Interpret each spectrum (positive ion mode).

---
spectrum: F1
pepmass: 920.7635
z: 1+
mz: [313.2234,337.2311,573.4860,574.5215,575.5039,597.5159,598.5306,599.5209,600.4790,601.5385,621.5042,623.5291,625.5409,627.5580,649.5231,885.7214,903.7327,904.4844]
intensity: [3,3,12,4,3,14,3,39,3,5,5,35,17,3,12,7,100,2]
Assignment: Tentative composition C59H102NO6+. This scan alone may not settle the call. RT 26.4 min.

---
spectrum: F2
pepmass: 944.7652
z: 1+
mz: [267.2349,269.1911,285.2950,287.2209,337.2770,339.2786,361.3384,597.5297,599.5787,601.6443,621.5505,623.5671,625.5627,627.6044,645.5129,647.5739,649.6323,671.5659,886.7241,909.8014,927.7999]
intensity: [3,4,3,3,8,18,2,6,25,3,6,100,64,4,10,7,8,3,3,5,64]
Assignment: Tentative composition C61H102NO6+. RT 26.4 min.

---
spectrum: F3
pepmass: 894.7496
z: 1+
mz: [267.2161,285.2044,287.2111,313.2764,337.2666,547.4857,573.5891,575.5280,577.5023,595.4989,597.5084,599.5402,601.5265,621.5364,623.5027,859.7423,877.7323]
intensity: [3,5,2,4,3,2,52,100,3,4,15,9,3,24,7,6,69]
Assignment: Tentative composition C57H100NO6+. RT 26.5 min.

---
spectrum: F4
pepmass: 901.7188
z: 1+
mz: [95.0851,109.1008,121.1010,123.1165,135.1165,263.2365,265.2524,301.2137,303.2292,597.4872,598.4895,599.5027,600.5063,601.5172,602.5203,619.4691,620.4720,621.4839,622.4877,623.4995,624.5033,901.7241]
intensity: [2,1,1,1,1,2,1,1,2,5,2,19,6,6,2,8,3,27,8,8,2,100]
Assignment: Tentative composition C57H98NaO6+. RT 26.7 min.
Assigned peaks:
m/z 95.0851 C7H11+
m/z 109.1008 C8H13+
m/z 121.1010 C9H13+
m/z 123.1165 C9H15+
m/z 135.1165 C10H15+
m/z 263.2365 C18H31O+
m/z 303.2292 C18H32NaO2+
m/z 597.4872 C39H65O4+
m/z 599.5027 C39H67O4+
m/z 901.7241 C57H98NaO6+ precursor

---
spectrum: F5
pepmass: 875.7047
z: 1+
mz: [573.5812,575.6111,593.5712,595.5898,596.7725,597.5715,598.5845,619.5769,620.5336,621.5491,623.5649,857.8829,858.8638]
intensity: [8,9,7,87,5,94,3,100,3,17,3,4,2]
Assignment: Composition C55H96NaO6+; not identified further. This scan alone may not settle the call. RT 26.7 min.

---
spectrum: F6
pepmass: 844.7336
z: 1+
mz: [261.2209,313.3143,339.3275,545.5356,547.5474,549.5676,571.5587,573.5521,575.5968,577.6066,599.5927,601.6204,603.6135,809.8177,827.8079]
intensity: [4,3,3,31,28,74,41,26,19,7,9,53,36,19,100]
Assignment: Tentative composition C53H98NO6+. RT 26.7 min.

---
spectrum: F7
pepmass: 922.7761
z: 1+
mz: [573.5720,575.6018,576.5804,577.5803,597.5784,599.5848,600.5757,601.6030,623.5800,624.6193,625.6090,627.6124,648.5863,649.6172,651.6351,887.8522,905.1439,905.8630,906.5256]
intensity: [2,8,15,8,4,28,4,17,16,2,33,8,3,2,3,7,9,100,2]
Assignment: Composition C59H104NO6+; not identified further. This scan alone may not settle the call. RT 26.8 min.

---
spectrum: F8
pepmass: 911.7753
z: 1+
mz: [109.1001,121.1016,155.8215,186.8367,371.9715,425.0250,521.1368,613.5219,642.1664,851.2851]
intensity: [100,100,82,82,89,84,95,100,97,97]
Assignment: Tentative composition C57H103N2O6+. This ion alone may not settle the call. RT 26.8 min.

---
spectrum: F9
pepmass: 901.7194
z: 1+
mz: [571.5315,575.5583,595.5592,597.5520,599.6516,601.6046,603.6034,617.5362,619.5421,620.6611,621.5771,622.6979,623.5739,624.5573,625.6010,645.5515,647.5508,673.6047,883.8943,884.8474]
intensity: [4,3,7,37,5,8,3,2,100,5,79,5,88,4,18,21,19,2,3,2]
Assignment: Likely formula C57H98O6 ([M+Na]+, ion C57H98NaO6+). Likely class: Glycerolipids. This scan alone may not settle the call. (p = 0.92). RT 26.8 min.

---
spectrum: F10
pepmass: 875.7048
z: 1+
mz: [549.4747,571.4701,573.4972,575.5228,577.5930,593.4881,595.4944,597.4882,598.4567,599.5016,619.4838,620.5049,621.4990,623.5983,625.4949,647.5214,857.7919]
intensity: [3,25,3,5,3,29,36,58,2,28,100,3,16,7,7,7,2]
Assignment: Composition C55H96NaO6+; not identified further. This scan alone may not settle the call. RT 26.8 min.

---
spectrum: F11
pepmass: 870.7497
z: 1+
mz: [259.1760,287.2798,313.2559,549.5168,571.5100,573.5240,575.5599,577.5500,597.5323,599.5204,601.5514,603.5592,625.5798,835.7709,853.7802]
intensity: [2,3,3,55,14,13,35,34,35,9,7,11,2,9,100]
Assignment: Composition C55H100NO6+; not identified further. This scan alone may not settle the call. RT 26.9 min.

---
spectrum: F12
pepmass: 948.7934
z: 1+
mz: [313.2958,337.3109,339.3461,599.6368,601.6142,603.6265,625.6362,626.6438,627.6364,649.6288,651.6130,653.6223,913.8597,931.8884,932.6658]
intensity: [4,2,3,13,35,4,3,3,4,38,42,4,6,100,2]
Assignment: Composition C61H106NO6+; not identified further. Likely class: Glycerolipids. This scan alone may not settle the call. (p = 0.94). RT 26.9 min.
Assigned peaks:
m/z 649.6288 C46H81O+

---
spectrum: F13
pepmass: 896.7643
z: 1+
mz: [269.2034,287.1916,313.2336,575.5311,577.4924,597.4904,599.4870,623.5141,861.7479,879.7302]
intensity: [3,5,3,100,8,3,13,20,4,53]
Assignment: Tentative composition C57H102NO6+. RT 26.9 min.

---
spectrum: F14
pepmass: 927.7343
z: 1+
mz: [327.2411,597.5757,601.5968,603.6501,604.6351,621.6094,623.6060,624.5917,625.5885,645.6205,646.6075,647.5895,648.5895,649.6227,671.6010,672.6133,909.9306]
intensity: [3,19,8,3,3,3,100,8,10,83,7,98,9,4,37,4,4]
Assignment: Composition C59H100NaO6+; not identified further. This scan alone may not settle the call. RT 27.0 min.

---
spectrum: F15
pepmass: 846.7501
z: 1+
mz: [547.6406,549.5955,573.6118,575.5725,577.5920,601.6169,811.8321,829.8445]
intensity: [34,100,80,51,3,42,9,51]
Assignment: Tentative composition C53H100NO6+. RT 27.0 min.

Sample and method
Sample origin: Homo sapiens
Instrument: LTQ Velos ETD
Sample metadata: material: blood plasma; method: LC-MS/MS lipidomics positive mode; clinical group: undiagnosed disease network participant (proband or relative)
Data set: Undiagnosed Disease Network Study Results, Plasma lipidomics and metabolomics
